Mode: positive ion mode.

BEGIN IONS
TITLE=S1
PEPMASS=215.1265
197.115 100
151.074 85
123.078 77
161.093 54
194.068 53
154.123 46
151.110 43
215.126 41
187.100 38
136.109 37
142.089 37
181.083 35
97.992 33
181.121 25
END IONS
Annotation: Tentative composition C11H19O4+. This ion alone may not settle the call. Much of the strong signal is not assigned to this ion. Elutes at 3.1 min.

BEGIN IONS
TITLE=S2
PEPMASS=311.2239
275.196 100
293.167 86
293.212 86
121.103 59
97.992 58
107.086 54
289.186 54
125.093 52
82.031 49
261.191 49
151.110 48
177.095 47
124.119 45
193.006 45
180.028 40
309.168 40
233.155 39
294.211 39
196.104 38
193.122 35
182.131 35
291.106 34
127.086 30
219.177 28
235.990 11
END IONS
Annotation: Tentative composition C18H31O4+. A better scan would help confirm this. Much of the strong signal is not assigned to this ion. Elutes at 4.7 min.

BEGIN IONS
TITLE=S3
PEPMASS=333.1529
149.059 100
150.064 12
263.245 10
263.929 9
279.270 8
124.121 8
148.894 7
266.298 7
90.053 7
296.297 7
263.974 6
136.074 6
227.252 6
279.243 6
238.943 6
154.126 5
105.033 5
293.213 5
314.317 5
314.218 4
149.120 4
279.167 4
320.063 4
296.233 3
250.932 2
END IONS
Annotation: Tentative composition C18H22NO5+. What was isolated is the M+1 isotope of that ion. Confidence 0.54. Elutes at 5.7 min.

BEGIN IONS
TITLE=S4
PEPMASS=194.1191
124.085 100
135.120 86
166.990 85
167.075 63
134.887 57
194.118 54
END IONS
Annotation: Tentative composition C11H16NO2+. A better scan would help confirm this. Much of the strong signal is not assigned to this ion. Elutes at 5.8 min.

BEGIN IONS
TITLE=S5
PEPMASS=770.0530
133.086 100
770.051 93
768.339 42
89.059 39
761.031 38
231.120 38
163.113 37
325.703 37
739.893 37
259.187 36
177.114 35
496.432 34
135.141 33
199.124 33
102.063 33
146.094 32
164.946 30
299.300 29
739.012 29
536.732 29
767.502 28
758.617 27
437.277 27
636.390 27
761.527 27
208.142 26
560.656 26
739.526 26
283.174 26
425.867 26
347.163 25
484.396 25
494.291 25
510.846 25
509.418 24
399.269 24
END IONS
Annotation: Neutral losses: CH5N to 739.012. By mass alone: 89.059 C4H9O2+. No formula scored well. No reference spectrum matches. Elutes at 8.4 min.

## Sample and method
Organism: Homo sapiens
Instrument: maXis
Method: C18 positive ESI, maXis Q-TOF
Clinical group: healthy
Time: week 6.5
Material: skin swab, Foot
Treatment: common beauty products applied
Title: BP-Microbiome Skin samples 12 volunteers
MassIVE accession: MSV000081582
